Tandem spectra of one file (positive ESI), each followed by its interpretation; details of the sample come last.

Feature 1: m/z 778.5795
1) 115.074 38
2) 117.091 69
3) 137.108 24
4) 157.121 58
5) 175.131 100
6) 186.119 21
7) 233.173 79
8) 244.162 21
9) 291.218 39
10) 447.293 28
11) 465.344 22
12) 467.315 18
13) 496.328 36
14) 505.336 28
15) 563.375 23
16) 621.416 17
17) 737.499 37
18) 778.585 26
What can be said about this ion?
Low-mass fragments fit 137.108 C8H13N2+, 117.091 C6H13O2+. Eluted at 651 s.

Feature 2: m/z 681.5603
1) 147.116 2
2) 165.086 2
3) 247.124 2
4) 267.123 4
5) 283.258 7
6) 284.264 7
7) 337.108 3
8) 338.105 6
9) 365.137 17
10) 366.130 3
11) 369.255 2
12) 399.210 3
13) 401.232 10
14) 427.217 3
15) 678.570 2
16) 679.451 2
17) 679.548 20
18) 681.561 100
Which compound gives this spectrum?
Low-mass fragments fit 147.116 C11H15+. Eluted at 662 s.

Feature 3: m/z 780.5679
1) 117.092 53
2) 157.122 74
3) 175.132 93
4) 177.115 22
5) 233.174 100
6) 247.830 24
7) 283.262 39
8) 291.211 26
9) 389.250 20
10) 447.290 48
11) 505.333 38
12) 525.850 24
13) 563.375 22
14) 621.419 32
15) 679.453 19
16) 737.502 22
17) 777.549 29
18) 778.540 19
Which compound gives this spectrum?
Low-mass fragments fit 157.122 C9H17O2+, 117.092 C6H13O2+. Eluted at 676 s.

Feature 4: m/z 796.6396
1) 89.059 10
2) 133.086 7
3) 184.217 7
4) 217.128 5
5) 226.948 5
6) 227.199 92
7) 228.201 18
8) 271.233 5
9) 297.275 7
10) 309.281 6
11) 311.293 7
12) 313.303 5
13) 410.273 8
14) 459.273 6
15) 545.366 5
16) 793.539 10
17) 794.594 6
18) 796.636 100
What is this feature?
Low-mass fragments fit 133.086 C6H13O3+, 89.059 C4H9O2+. Eluted at 681 s.

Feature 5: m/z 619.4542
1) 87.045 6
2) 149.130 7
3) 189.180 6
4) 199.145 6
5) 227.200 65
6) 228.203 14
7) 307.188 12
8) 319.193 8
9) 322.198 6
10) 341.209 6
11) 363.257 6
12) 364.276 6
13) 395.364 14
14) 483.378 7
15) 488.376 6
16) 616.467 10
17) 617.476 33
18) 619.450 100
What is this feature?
Low-mass fragments fit 87.045 C4H7O2+. Eluted at 682 s.

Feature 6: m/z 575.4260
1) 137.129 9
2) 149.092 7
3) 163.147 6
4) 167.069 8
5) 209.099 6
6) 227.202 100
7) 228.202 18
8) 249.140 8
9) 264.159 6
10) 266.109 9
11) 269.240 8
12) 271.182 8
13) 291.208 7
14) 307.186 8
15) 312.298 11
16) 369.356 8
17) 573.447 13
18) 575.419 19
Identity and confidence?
Low-mass fragments fit 163.147 C12H19+, 149.092 C5H13N2O3+. Eluted at 724 s.

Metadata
Organism or sample type: Homo sapiens
Instrument: maXis
Study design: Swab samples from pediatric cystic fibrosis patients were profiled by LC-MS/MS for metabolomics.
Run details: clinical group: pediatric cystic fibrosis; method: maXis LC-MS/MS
Title: Pediatric CF samples
